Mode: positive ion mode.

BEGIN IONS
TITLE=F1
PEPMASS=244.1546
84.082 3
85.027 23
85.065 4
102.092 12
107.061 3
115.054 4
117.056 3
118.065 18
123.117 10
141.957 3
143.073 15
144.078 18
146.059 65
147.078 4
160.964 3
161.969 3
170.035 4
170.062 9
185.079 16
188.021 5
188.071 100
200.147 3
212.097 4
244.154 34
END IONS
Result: Composition C12H22NO4+; not identified further. Retention 139 s.
Fragment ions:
244.154 precursor
146.059 C9H8NO+ (C3H14O3 lost)
143.073 C10H9N+•
123.117 C9H15+
118.065 C8H8N+
115.054 C9H7+
102.092 C5H12NO+
85.065 C5H9O+
85.027 C4H5O2+

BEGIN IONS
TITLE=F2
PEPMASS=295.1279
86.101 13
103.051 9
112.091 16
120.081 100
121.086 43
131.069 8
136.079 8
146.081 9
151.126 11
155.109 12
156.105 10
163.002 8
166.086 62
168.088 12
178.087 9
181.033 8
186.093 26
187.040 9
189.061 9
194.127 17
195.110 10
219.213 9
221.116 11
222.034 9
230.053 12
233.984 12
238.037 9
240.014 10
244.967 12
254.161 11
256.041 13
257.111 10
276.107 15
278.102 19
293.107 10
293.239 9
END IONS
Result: Tentatively Glutamylphenylalanine, NC(CCC(=O)NC(Cc1ccccc1)C(=O)O)C(=O)O (C14H18N2O5, [M+H]+). A better scan would help confirm this. Retention 140 s.
Fragment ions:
278.102 C14H16NO5+ (NH3 lost)
221.116 C13H17O3+ (CH2N2O2 lost)
166.086 C9H12NO2+
146.081 C6H12NO3+
131.069 C6H11O3+
120.081 C8H10N+
103.051 C3H7N2O2+
Candidates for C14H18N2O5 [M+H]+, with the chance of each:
Glutamylphenylalanine, NC(CCC(=O)NC(Cc1ccccc1)C(=O)O)C(=O)O (51%)
not listed (49%)

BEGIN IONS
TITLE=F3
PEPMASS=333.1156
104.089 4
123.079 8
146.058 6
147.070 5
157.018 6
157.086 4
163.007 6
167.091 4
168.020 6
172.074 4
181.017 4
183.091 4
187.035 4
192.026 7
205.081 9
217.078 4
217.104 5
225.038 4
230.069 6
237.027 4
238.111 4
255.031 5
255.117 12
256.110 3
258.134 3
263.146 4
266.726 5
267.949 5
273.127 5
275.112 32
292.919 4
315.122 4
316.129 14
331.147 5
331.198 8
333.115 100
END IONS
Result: Best ion formula, uncertain: C12H22NaO9+. A better scan would help confirm this. Retention 149 s.

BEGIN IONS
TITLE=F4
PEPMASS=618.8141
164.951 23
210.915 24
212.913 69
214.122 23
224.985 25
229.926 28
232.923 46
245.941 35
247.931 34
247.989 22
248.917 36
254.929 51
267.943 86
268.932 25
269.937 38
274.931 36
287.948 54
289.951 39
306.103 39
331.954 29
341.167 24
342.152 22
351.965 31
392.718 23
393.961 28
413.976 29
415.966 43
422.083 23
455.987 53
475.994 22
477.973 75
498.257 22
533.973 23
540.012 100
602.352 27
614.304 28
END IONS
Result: Reads as inorganic or metal-containing ion. Retention 154 s.

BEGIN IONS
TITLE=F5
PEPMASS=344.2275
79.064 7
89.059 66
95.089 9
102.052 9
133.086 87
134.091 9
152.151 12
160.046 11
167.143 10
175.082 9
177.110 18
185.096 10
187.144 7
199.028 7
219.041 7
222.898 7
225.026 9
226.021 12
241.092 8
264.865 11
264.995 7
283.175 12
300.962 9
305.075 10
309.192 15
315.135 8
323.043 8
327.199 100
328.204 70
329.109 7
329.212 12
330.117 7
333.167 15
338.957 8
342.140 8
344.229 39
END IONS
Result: Composition C14H34NO8+; not identified further. Retention 157 s.

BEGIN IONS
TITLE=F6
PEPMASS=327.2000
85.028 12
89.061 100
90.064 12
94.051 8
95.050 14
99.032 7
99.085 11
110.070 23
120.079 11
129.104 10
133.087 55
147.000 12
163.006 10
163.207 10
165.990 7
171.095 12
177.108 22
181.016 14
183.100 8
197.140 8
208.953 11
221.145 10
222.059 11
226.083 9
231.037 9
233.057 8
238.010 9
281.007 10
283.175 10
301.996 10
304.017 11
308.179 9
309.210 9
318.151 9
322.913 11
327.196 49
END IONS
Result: Low-mass fragments fit 110.070 C5H8N3+, 85.028 C4H5O2+. Retention 157 s.

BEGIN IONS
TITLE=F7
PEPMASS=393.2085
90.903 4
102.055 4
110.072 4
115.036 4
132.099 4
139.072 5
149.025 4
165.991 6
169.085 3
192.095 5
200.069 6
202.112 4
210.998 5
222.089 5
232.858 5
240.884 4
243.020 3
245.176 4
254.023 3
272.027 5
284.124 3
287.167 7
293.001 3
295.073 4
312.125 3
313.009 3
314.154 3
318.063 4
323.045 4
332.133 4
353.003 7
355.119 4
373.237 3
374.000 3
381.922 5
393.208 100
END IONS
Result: Best ion formula, uncertain: C16H34NaO9+. Another ion of the same compound would help confirm this. Retention 159 s.

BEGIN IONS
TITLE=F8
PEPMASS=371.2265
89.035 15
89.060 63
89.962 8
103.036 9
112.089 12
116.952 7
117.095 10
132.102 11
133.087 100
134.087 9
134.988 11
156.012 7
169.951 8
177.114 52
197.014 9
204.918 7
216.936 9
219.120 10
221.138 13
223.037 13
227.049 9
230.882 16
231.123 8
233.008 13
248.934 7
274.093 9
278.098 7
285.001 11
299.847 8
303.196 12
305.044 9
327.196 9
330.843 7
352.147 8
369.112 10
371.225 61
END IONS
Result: Best ion formula, uncertain: C16H35O9+. A better scan would help confirm this. Retention 167 s.

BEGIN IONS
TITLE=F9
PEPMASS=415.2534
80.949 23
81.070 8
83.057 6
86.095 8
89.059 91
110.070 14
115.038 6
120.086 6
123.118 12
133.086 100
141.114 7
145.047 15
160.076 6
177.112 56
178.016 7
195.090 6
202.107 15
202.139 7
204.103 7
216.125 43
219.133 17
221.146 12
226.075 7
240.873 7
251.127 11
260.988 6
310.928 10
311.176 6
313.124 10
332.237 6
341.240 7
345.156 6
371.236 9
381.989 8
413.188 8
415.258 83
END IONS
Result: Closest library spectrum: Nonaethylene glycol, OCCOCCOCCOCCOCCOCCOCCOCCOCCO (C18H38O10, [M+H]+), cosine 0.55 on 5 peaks; too weak to name it. Low-mass fragments fit 133.086 C6H13O3+, 115.038 C5H7O3+, 89.059 C4H9O2+, 81.070 C6H9+. Retention 175 s.

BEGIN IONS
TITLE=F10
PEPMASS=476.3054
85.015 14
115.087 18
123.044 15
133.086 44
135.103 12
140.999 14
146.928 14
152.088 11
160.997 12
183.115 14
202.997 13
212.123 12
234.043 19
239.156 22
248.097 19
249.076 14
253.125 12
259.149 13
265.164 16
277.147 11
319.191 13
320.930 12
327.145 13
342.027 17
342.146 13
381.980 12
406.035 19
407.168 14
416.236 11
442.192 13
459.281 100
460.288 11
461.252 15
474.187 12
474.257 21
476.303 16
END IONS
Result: Best ion formula, uncertain: C20H46NO11+. A better scan would help confirm this. Much of the strong signal is not assigned to this ion. Retention 179 s.

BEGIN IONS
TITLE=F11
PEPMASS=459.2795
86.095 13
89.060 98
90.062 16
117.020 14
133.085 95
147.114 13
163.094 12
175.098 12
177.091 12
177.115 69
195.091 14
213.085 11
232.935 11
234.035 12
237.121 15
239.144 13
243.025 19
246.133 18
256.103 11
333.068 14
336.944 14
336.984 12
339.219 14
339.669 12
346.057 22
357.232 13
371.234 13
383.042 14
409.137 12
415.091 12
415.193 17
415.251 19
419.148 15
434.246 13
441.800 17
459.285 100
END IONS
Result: Low-mass fragments fit 133.085 C6H13O3+, 89.060 C4H9O2+. Retention 184 s.

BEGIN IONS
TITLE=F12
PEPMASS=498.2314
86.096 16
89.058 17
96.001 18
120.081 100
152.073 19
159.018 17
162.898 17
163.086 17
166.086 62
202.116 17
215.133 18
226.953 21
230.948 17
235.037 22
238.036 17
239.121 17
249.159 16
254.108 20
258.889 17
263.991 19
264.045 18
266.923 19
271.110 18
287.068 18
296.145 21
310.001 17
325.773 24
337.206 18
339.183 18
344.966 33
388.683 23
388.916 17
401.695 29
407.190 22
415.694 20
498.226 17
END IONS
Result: Low-mass fragments fit 166.086 C9H12NO2+, 120.081 C8H10N+, 86.096 C5H12N+. Retention 191 s.

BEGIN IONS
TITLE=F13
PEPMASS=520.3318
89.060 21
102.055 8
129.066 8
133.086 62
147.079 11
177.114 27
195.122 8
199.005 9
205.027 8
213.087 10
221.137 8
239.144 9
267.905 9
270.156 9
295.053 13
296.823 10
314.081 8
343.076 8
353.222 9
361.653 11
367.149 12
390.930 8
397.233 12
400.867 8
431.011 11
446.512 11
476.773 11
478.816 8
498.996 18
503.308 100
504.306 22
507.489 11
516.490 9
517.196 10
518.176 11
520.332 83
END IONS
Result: Best ion formula, uncertain: C22H50NO12+. Retention 193 s.

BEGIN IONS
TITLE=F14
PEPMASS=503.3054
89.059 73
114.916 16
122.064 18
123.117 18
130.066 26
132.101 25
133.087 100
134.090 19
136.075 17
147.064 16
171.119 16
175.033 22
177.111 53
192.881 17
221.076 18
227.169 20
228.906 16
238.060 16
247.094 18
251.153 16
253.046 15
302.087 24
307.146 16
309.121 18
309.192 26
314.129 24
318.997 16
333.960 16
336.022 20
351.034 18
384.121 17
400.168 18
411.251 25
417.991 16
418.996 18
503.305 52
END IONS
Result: Composition C22H47O12+; not identified further. A better scan would help confirm this. Much of the strong signal is not assigned to this ion. Retention 193 s.

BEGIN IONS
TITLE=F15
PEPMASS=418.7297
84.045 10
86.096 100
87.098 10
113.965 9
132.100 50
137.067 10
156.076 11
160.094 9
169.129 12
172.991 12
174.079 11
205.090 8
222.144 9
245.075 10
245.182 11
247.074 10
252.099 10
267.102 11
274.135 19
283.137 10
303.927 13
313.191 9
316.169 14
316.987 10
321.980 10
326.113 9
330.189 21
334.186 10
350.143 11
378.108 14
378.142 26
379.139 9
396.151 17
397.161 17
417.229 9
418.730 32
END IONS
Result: Low-mass fragments fit 86.096 C5H12N+, 84.045 C4H6NO+. Retention 195 s.

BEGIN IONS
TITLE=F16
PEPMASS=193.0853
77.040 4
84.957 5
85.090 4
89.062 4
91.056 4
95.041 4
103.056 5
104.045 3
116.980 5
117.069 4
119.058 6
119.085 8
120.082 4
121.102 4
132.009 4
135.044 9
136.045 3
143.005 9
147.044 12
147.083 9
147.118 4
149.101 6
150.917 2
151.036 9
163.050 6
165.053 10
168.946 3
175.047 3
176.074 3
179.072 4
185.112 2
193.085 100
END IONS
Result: Mass differences fit C2H4 to 165.053, C2H6O to 147.044, C2H2O3 to 119.085. Low-mass fragments fit 119.085 C9H11+, 117.069 C9H9+. Retention 199 s.

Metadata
Organism: Homo sapiens
MS platform: maXis 4G
Preparation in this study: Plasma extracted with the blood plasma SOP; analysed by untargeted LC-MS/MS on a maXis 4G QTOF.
Clinical group: healthy
Material: blood plasma
Study: Nobel twin study blood plasma
Keywords: blood, serum, twins, NAFLD, Cirrhosis
